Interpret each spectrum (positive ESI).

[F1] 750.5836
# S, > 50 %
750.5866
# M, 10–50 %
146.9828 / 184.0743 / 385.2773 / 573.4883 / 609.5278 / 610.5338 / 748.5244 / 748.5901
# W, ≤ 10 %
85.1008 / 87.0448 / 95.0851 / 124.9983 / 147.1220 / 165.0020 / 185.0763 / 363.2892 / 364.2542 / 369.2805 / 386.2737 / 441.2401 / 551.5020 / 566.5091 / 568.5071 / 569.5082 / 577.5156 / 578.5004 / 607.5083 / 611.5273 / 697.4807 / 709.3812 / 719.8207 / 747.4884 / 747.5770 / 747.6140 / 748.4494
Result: By mass alone: 87.0448 C4H7O2+, 85.1008 C6H13+. It comes off at 693 s.

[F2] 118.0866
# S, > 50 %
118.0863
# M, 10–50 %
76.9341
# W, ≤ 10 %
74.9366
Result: Tentative composition C5H12NO2+. A better scan would help confirm this. It comes off at 696 s.

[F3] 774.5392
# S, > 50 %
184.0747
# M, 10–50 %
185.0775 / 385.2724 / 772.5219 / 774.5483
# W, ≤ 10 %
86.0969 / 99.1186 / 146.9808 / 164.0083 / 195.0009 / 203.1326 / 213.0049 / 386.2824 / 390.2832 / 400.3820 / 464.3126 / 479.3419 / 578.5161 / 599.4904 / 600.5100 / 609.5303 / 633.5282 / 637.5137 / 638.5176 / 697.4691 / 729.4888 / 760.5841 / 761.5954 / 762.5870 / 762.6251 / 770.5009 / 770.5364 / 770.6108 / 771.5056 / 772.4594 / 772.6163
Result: Tentative composition C45H77NO7P+. A better scan would help confirm this. It comes off at 698 s.
Peak assignments: 774.5483 C45H77NO7P+ (precursor) | 729.4888 C43H70O7P+ (C2H7N lost) | 633.5282 C43H69O3+ | 600.5100 C35H71NO4P+ | 578.5161 C36H68NO4+ | 464.3126 C23H47NO6P+ | 400.3820 C24H50NO3+ | 390.2832 C27H36NO+ | 386.2824 C21H41NO3P+ | 385.2724 C18H42O6P+ | 184.0747 C5H15NO4P+ | 86.0969 C5H12N+

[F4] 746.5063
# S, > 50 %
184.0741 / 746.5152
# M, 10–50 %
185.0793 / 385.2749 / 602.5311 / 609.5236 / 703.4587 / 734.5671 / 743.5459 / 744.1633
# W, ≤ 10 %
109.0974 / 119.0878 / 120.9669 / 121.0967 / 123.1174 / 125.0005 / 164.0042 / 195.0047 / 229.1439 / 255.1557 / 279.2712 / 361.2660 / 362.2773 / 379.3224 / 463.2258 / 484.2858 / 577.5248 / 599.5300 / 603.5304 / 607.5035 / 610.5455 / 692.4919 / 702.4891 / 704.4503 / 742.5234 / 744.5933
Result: Tentative composition C41H74NNaO7P+. A better scan would help confirm this. It comes off at 706 s.
Peak assignments: 746.5152 C41H74NNaO7P+ (precursor) | 703.4587 C38H67NNaO7P+• | 609.5236 C39H70NaO3+ | 484.2858 C25H43NO6P+ | 463.2258 C23H37NaO6P+ | 279.2712 C19H35O+ | 229.1439 C12H21O4+ | 123.1174 C9H15+

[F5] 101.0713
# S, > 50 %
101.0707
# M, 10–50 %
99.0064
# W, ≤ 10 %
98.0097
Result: Tentative composition C4H9N2O+. It comes off at 727 s.

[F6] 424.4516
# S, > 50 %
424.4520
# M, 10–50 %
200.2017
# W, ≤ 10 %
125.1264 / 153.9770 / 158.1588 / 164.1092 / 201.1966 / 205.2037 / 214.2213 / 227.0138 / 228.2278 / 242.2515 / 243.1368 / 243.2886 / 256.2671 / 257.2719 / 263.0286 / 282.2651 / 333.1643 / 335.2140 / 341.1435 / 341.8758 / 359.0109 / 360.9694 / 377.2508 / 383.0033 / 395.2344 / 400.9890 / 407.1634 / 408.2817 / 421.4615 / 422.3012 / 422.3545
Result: Tentative composition C28H58NO+. It comes off at 730 s.

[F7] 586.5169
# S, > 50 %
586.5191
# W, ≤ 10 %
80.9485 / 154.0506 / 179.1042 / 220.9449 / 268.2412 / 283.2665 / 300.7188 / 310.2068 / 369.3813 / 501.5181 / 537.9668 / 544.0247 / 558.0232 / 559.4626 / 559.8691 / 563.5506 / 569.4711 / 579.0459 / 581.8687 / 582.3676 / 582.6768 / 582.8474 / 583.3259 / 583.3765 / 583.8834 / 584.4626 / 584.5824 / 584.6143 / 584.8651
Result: The ion is C36H69NNaO3+. Another ion of the same compound would help confirm this. It comes off at 735 s.

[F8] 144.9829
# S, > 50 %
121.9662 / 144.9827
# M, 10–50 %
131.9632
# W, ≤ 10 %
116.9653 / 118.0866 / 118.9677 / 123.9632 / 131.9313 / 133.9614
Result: Reads as inorganic or metal-containing ion. It comes off at 735 s.

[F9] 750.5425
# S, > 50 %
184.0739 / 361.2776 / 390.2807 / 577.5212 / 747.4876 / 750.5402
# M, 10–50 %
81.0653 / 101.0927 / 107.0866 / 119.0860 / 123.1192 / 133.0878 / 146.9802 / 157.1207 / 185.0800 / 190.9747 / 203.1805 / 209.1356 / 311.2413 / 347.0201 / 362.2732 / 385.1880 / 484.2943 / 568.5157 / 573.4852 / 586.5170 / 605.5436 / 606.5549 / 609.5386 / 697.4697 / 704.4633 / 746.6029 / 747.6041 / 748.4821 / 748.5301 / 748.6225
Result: Ion C43H77NO7P+, likely [M+H-H2O]+ of C43H78NO8P; structure open. It comes off at 738 s.
Peak assignments: 750.5402 C43H77NO7P+ (precursor) | 609.5386 C38H74O3P+ | 577.5212 C37H69O4+ | 484.2943 C26H45O6P+• | 362.2732 C22H36NO3+ | 203.1805 C15H23+ | 190.9747 C5H4O6P+ | 184.0739 C5H15NO4P+ | 119.0860 C9H11+ | 107.0866 C8H11+

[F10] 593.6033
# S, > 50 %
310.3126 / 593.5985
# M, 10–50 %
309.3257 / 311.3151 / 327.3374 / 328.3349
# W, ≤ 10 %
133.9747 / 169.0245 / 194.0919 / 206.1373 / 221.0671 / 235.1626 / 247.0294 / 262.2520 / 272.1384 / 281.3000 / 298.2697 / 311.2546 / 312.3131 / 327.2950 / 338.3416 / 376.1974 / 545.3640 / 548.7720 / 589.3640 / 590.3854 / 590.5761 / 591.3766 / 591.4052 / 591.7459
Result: Tentative composition C38H77N2O2+. This spectrum alone may not be enough to confirm it. It comes off at 739 s.
Candidates for C38H76N2O2 [M+H]+, with the chance of each: CCCCCCCCCCCCCCCCCC(=O)NCCNC(=O)CCCCCCCCCCCCCCCCC, p=0.32 | not listed, p=0.68
Peak assignments: 593.5985 C38H77N2O2+ (precursor) | 327.3374 C20H43N2O+ | 310.3126 C20H40NO+ | 309.3257 C20H41N2+

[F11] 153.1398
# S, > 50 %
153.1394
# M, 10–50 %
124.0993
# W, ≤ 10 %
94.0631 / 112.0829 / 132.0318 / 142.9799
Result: Tentative composition C9H17N2+. A better scan would help confirm this. It comes off at 748 s.

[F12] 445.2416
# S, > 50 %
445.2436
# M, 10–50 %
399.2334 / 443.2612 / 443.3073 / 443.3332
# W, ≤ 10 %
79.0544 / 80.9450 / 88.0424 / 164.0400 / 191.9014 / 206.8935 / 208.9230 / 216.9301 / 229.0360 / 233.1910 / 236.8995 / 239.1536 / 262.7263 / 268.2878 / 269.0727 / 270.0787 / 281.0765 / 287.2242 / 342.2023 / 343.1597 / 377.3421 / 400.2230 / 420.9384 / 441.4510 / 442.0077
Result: Precursor loses CH3NO to 400.2230. By mass alone: 79.0544 C6H7+. It comes off at 751 s.

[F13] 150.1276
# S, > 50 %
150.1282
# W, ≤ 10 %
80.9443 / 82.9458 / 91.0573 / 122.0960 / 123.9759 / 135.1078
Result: Tentative composition C10H16N+. A better scan would help confirm this. It comes off at 754 s.

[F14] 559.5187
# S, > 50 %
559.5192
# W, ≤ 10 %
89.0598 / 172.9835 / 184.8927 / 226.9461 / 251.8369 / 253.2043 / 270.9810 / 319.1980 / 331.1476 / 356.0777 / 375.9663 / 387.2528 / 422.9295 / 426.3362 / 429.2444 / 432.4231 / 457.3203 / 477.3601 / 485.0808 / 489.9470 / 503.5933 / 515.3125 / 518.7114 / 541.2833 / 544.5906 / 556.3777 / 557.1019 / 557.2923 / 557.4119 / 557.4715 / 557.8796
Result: The ion is C34H68N2NaO2+. Another ion of the same compound would help confirm this. It comes off at 760 s.

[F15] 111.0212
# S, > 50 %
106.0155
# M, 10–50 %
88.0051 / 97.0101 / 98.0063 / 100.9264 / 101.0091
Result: Tentative composition C2H8O3P+. A better scan would help confirm this. Much of the strong signal is not assigned to this ion. It comes off at 782 s.

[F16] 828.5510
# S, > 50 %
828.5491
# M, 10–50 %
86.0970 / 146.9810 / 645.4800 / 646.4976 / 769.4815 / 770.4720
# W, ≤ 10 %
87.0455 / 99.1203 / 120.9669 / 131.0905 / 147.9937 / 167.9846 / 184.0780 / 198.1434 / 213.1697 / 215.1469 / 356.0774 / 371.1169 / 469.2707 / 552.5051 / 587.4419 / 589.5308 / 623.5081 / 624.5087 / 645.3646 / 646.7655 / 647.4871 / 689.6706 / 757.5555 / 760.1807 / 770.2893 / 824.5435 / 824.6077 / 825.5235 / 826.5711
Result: Tentative composition C46H80NNaO8P+. It comes off at 785 s.

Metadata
Organism: Mus musculus
MS platform: maXis
This injection: material: brain; treatment: poly I:C, no Streptococcus
Dataset: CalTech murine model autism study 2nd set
